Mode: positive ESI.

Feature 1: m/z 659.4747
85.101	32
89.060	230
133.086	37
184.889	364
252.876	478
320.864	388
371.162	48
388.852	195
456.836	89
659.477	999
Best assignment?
Unknown. RT 10.8 min.

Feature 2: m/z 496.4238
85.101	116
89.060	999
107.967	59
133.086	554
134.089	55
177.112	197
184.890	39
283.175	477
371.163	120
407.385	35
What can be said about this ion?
Ion C26H58NO7+, likely [M+NH4]+ of C26H54O7; structure open. RT 11.3 min.
Annotated peaks: 85.101 C6H13+; 283.175 C12H27O7+
Candidates for C26H54O7 [M+NH4]+, with the chance of each: 3,6,9,12,15,18-Hexaoxadotriacontan-1-ol, CCCCCCCCCCCCCCOCCOCCOCCOCCOCCOCCO (30%); CCCCCCCCCCCCC(C)OCCOCCOCCOCCOCCOCCO (in silico) (7%); not listed (63%)

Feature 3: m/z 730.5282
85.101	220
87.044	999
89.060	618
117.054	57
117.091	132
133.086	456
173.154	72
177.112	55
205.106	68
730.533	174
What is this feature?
Tentative composition C36H76NO13+. RT 11.0 min.
Annotated peaks: 85.101 C6H13+; 87.044 C4H7O2+; 89.060 C4H9O2+; 117.054 C5H9O3+; 117.091 C6H13O2+; 133.086 C6H13O3+; 173.154 C10H21O2+; 177.112 C8H17O4+; 205.106 C9H17O5+; 730.533 precursor
Candidates for C36H72O13 [M+NH4]+, with the chance of each: CCCCCCCCCCCCOCCOCCOCCOCCOCCOCCOCCOCCOCCOCCOCCC(=O)OC (29%); CCCCCCCCCCCCOCCOCCOCCOCCOCCOCCOCCOCCOCCOCCOCCOC(C)=O (24%); not listed (47%)

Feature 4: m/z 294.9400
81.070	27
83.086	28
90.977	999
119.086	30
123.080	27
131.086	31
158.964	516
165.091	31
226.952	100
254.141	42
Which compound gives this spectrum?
Reads as inorganic or metal-containing ion. RT 9.9 min.

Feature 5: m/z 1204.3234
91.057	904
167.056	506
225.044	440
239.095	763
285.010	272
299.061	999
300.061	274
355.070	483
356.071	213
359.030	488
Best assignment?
Reads as siloxane background ion. RT 11.8 min.

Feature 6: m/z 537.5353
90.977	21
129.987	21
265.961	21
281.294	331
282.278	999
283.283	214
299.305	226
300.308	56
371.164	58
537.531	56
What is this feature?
Tentatively N-[2-(hexadecanoylamino)ethyl]hexadecanamide, CCCCCCCCCCCCCCCC(=O)NCCNC(=O)CCCCCCCCCCCCCCC or a related isomer (C34H68N2O2, [M+H]+). Class: Fatty Acyls. RT 11.0 min.
Annotated peaks: 281.294 C18H37N2+; 282.278 C18H36NO+; 299.305 C18H39N2O+; 537.531 precursor
Candidates for C34H68N2O2 [M+H]+, with the chance of each: N-[2-(hexadecanoylamino)ethyl]hexadecanamide, CCCCCCCCCCCCCCCC(=O)NCCNC(=O)CCCCCCCCCCCCCCC (68%); not listed (32%)

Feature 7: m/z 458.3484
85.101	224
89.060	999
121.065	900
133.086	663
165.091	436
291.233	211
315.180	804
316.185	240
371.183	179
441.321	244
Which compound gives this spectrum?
Tentatively CCCCCCCCCc1ccc(OCCOCCOCCOCCOCCO)cc1 or a related isomer (C25H44O6, [M+NH4]+). Class: Benzene and substituted derivatives. RT 10.7 min.
Annotated peaks: 85.101 C6H13+; 121.065 C8H9O+; 165.091 C10H13O2+; 315.180 C16H27O6+; 441.321 C25H45O6+ loss of NH3
Candidates for C25H44O6 [M+NH4]+, with the chance of each: CCCCCCC(C)(C)c1ccc(OCCOCCOCCOCCOCCO)cc1 (28%); CCCCCCCCCc1ccc(OCCOCCOCCOCCOCCO)cc1 (14%); not listed (58%)

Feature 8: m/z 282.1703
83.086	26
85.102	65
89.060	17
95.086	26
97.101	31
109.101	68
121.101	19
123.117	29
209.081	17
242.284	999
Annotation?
Ion C15H24NO4+, likely [M+NH4]+ of C15H20O4; structure open. Some main peaks are unassigned, so the spectrum may be mixed. RT 9.9 min.

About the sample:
Acquired on: Q Exactive
Sample: run type: blank
Title: Marine DOM Hawaii K-Bay Survey
Tags: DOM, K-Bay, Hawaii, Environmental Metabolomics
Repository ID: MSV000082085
